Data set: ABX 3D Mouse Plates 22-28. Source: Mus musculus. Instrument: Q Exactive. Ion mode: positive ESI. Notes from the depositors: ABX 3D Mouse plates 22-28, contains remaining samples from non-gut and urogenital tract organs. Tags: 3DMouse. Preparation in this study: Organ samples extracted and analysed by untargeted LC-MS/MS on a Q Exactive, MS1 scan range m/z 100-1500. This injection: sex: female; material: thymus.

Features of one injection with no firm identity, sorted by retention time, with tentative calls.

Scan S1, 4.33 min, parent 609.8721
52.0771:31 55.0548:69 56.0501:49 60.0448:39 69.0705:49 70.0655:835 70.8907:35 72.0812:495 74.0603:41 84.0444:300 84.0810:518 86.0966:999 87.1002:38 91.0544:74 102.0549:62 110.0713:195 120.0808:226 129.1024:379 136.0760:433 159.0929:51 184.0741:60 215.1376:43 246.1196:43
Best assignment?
Small ions: 136.0760 C8H10NO+, 129.1024 C6H13N2O+, 120.0808 C8H10N+, 110.0713 C5H8N3+, 102.0549 C4H8NO2+, 91.0544 C7H7+, 86.0966 C5H12N+, 84.0810 C5H10N+, 84.0444 C4H6NO+, 72.0812 C4H10N+, 70.0655 C4H8N+, 55.0548 C4H7+. Possible markers: 136.0760 (tyrosine immonium), 120.0808 (phenylalanine immonium), 110.0713 (histidine immonium). No confident formula. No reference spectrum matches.

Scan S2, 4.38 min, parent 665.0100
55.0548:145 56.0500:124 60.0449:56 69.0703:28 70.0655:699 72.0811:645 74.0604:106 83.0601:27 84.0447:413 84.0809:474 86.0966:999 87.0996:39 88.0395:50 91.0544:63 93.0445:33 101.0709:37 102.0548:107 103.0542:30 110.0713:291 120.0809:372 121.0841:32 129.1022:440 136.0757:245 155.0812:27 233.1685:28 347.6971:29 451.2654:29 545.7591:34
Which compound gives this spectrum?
Small ions: 136.0757 C8H10NO+, 129.1022 C6H13N2O+, 120.0809 C8H10N+, 110.0713 C5H8N3+, 102.0548 C4H8NO2+, 91.0544 C7H7+, 86.0966 C5H12N+, 84.0809 C5H10N+, 84.0447 C4H6NO+, 74.0604 C3H8NO+, 72.0811 C4H10N+, 70.0655 C4H8N+, 60.0449 C2H6NO+, 56.0500 C3H6N+, 55.0548 C4H7+. Possible markers: 136.0757 (tyrosine immonium), 120.0809 (phenylalanine immonium), 110.0713 (histidine immonium). No confident formula. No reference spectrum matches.

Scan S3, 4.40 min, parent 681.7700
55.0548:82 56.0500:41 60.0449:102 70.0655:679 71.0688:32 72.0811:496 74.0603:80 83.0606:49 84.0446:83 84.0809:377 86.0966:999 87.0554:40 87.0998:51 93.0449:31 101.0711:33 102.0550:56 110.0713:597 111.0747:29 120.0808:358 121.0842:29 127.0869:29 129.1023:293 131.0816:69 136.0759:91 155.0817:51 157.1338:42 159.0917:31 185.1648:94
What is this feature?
Small ions: 155.0817 C7H11N2O2+, 136.0759 C8H10NO+, 131.0816 C5H11N2O2+, 129.1023 C6H13N2O+, 120.0808 C8H10N+, 110.0713 C5H8N3+, 102.0550 C4H8NO2+, 86.0966 C5H12N+, 84.0809 C5H10N+, 84.0446 C4H6NO+, 74.0603 C3H8NO+, 72.0811 C4H10N+, 70.0655 C4H8N+, 60.0449 C2H6NO+, 55.0548 C4H7+. Possible markers: 120.0808 (phenylalanine immonium), 110.0713 (histidine immonium), 86.0966 (leucine or isoleucine immonium). No confident formula. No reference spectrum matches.

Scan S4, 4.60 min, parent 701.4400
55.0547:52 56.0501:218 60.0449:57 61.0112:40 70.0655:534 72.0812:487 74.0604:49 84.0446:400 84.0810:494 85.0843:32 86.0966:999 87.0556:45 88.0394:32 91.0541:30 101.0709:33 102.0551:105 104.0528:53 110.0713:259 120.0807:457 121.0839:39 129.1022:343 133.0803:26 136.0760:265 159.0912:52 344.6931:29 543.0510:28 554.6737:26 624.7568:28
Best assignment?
Small ions: 159.0912 C10H11N2+, 136.0760 C8H10NO+, 129.1022 C6H13N2O+, 120.0807 C8H10N+, 110.0713 C5H8N3+, 102.0551 C4H8NO2+, 86.0966 C5H12N+, 84.0810 C5H10N+, 84.0446 C4H6NO+, 72.0812 C4H10N+, 70.0655 C4H8N+, 60.0449 C2H6NO+, 56.0501 C3H6N+, 55.0547 C4H7+. Possible markers: 136.0760 (tyrosine immonium), 120.0807 (phenylalanine immonium), 110.0713 (histidine immonium). No confident formula. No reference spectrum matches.

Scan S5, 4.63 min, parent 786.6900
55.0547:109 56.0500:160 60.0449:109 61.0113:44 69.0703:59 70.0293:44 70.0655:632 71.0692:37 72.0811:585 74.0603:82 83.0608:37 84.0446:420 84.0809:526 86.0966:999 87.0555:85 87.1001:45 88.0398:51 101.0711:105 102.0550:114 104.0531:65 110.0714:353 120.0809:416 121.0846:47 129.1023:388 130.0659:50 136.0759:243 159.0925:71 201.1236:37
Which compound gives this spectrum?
Small ions: 136.0759 C8H10NO+, 130.0659 C9H8N+, 129.1023 C6H13N2O+, 120.0809 C8H10N+, 110.0714 C5H8N3+, 102.0550 C4H8NO2+, 101.0711 C4H9N2O+, 88.0398 C3H6NO2+, 87.0555 C3H7N2O+, 86.0966 C5H12N+, 84.0809 C5H10N+, 84.0446 C4H6NO+, 74.0603 C3H8NO+, 72.0811 C4H10N+, 70.0655 C4H8N+, 69.0703 C5H9+, 60.0449 C2H6NO+, 56.0500 C3H6N+, 55.0547 C4H7+. Possible markers: 136.0759 (tyrosine immonium), 120.0809 (phenylalanine immonium), 110.0714 (histidine immonium). No confident formula. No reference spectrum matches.

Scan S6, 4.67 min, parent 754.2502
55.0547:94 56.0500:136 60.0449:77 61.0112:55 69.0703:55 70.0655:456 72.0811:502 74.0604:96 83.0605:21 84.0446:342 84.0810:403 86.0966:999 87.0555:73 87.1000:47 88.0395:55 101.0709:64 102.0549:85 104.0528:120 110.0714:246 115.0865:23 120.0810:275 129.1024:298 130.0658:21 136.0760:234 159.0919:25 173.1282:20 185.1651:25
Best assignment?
Small ions: 136.0760 C8H10NO+, 129.1024 C6H13N2O+, 120.0810 C8H10N+, 110.0714 C5H8N3+, 102.0549 C4H8NO2+, 101.0709 C4H9N2O+, 88.0395 C3H6NO2+, 87.0555 C3H7N2O+, 86.0966 C5H12N+, 84.0810 C5H10N+, 84.0446 C4H6NO+, 74.0604 C3H8NO+, 72.0811 C4H10N+, 70.0655 C4H8N+, 69.0703 C5H9+, 60.0449 C2H6NO+, 56.0500 C3H6N+, 55.0547 C4H7+. Possible markers: 136.0760 (tyrosine immonium), 120.0810 (phenylalanine immonium), 110.0714 (histidine immonium). No confident formula. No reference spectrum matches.

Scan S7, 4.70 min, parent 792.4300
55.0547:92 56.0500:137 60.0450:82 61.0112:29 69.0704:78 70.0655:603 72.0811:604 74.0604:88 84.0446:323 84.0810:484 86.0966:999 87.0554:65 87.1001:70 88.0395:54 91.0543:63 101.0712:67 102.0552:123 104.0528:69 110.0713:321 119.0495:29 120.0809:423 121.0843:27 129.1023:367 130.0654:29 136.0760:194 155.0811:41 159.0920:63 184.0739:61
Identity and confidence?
Small ions: 159.0920 C10H11N2+, 136.0760 C8H10NO+, 129.1023 C6H13N2O+, 120.0809 C8H10N+, 110.0713 C5H8N3+, 102.0552 C4H8NO2+, 101.0712 C4H9N2O+, 91.0543 C7H7+, 88.0395 C3H6NO2+, 87.0554 C3H7N2O+, 86.0966 C5H12N+, 84.0810 C5H10N+, 84.0446 C4H6NO+, 74.0604 C3H8NO+, 72.0811 C4H10N+, 70.0655 C4H8N+, 69.0704 C5H9+, 60.0450 C2H6NO+, 56.0500 C3H6N+, 55.0547 C4H7+. Possible markers: 136.0760 (tyrosine immonium), 120.0809 (phenylalanine immonium), 110.0713 (histidine immonium). No confident formula. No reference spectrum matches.

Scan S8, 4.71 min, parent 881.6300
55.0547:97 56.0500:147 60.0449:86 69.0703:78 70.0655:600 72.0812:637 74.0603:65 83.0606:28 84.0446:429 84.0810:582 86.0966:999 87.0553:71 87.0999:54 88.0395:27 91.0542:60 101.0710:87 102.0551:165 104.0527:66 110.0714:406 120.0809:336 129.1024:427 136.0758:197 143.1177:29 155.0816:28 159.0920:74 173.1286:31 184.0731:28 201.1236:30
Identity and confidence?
Small ions: 159.0920 C10H11N2+, 136.0758 C8H10NO+, 129.1024 C6H13N2O+, 120.0809 C8H10N+, 110.0714 C5H8N3+, 102.0551 C4H8NO2+, 101.0710 C4H9N2O+, 91.0542 C7H7+, 87.0553 C3H7N2O+, 86.0966 C5H12N+, 84.0810 C5H10N+, 84.0446 C4H6NO+, 74.0603 C3H8NO+, 72.0812 C4H10N+, 70.0655 C4H8N+, 69.0703 C5H9+, 60.0449 C2H6NO+, 56.0500 C3H6N+, 55.0547 C4H7+. Possible markers: 136.0758 (tyrosine immonium), 120.0809 (phenylalanine immonium), 110.0714 (histidine immonium). No confident formula. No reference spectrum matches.

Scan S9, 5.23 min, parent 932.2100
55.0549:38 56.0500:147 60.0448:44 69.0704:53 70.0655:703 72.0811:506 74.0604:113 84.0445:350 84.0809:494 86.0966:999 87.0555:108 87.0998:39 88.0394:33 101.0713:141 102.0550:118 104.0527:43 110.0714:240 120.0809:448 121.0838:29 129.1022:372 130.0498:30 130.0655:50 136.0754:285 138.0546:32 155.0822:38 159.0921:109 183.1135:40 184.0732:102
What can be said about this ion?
Small ions: 159.0921 C10H11N2+, 129.1022 C6H13N2O+, 120.0809 C8H10N+, 110.0714 C5H8N3+, 102.0550 C4H8NO2+, 101.0713 C4H9N2O+, 87.0555 C3H7N2O+, 86.0966 C5H12N+, 84.0809 C5H10N+, 84.0445 C4H6NO+, 74.0604 C3H8NO+, 72.0811 C4H10N+, 70.0655 C4H8N+, 69.0704 C5H9+, 56.0500 C3H6N+. Possible markers: 120.0809 (phenylalanine immonium), 110.0714 (histidine immonium), 84.0809 (lysine or pipecolate immonium). No confident formula. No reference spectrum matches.

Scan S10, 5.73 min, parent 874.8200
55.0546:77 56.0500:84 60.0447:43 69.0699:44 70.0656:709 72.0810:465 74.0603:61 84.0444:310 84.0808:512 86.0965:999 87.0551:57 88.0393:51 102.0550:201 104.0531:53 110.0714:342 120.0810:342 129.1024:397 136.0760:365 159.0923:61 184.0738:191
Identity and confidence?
Small ions: 159.0923 C10H11N2+, 136.0760 C8H10NO+, 129.1024 C6H13N2O+, 120.0810 C8H10N+, 110.0714 C5H8N3+, 102.0550 C4H8NO2+, 88.0393 C3H6NO2+, 87.0551 C3H7N2O+, 86.0965 C5H12N+, 84.0808 C5H10N+, 84.0444 C4H6NO+, 74.0603 C3H8NO+, 72.0810 C4H10N+, 70.0656 C4H8N+, 56.0500 C3H6N+, 55.0546 C4H7+. Possible markers: 136.0760 (tyrosine immonium), 120.0810 (phenylalanine immonium), 110.0714 (histidine immonium). No confident formula. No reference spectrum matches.

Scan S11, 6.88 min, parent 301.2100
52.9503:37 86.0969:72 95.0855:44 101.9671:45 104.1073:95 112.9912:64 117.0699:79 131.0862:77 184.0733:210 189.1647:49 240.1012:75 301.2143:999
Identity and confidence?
Small ions: 104.1073 C5H14NO+, 95.0855 C7H11+, 86.0969 C5H12N+. Possible markers: 104.1073 (choline). No confident formula. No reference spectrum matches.

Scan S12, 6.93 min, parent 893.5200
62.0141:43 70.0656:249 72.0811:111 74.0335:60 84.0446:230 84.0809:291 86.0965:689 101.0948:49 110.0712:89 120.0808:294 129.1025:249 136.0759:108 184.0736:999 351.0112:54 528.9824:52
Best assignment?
Small ions: 136.0759 C8H10NO+, 129.1025 C6H13N2O+, 120.0808 C8H10N+, 110.0712 C5H8N3+, 86.0965 C5H12N+, 84.0809 C5H10N+, 84.0446 C4H6NO+, 72.0811 C4H10N+, 70.0656 C4H8N+. Possible markers: 120.0808 (phenylalanine immonium), 84.0809 (lysine or pipecolate immonium), 84.0446 (glutamate or glutamine fragment). No confident formula. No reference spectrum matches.

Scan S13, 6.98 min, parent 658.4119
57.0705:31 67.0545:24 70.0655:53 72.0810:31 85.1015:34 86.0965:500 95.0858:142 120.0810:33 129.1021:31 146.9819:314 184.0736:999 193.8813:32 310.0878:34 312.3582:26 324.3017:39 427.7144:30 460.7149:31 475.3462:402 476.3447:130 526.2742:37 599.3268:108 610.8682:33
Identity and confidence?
Small ions: 95.0858 C7H11+, 86.0965 C5H12N+, 70.0655 C4H8N+. No confident formula. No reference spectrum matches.

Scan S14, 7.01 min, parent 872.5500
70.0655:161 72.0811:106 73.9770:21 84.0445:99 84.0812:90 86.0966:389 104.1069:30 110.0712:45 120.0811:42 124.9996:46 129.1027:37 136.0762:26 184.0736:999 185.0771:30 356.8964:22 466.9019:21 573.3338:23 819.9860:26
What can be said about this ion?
Small ions: 86.0966 C5H12N+, 84.0812 C5H10N+, 84.0445 C4H6NO+, 72.0811 C4H10N+, 70.0655 C4H8N+. Possible markers: 70.0655 (proline immonium). No confident formula. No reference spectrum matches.

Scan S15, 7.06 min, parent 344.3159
70.0656:99[C4H8N+] 71.0860:50[C5H11+] 88.0758:499[C4H10NO+] 106.0863:999[C4H12NO2+] 153.8496:44 184.0735:64 191.0497:44 283.2634:180[C18H35O2+ loss of C2H7NO] 326.9725:64 344.3159:175[precursor]
What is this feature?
[M+H]+ of C20H41NO3; probably N,N-bis(2-hydroxyethyl)hexadecanamide, CCCCCCCCCCCCCCCC(=O)N(CCO)CCO or a near isomer.
Candidates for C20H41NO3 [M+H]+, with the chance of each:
N,N-bis(2-hydroxyethyl)hexadecanamide, CCCCCCCCCCCCCCCC(=O)N(CCO)CCO: 0.76
other: 0.24

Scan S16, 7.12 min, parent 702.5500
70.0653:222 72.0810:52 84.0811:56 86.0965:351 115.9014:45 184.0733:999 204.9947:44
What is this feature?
Small ions: 86.0965 C5H12N+, 84.0811 C5H10N+, 72.0810 C4H10N+, 70.0653 C4H8N+. Possible markers: 70.0653 (proline immonium). No confident formula. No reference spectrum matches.

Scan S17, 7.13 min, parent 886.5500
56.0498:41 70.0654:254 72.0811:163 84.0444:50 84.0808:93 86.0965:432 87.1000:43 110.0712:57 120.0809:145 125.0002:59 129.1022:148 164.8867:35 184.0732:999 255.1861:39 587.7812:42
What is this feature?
Small ions: 120.0809 C8H10N+, 110.0712 C5H8N3+, 86.0965 C5H12N+, 84.0808 C5H10N+, 72.0811 C4H10N+, 70.0654 C4H8N+. Possible markers: 70.0654 (proline immonium). No confident formula. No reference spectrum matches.

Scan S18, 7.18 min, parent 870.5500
70.0655:103[C4H8N+] 72.0811:98[C4H10N+] 84.0809:32 86.0966:319[C5H12N+] 104.1072:40 110.0714:28 120.0805:60[C8H10N+] 124.9995:24 129.1021:27 136.0756:23 184.0734:999[C5H15NO4P+] 310.1638:20
What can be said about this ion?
Tentative composition C46H81NO12P+.
Candidates, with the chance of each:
CCCCCC(O)C=CC1C(=O)CC(O)C1CCCCCCC(=O)OC(COC(=O)CCCCCCCCc1oc(CCC)c(C)c1C)COP(=O)(O)OCC[N+](C)(C)C as [M+H]+: 0.15
CCCCCC(O)C=CC1C(=O)CC(O)C1CCCCCCC(=O)OCC(COP(=O)(O)OCC[N+](C)(C)C)OC(=O)CCCCCCCCc1oc(CCC)c(C)c1C as [M+H]+: 0.08
CCC=CCC(C=CC1C2CC(OO2)C1CC=CCCCC(=O)OC(COC(=O)CCCCCCCC=CCCCCCCCC)COP(=O)([O-])OCC[N+](C)(C)C)OO as [M+H]+: 0.03
other: 0.74

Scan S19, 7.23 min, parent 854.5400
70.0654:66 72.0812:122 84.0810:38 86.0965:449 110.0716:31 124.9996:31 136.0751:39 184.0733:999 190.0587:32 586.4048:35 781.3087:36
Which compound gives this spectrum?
Small ions: 86.0965 C5H12N+, 72.0812 C4H10N+, 70.0654 C4H8N+. No confident formula. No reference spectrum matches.
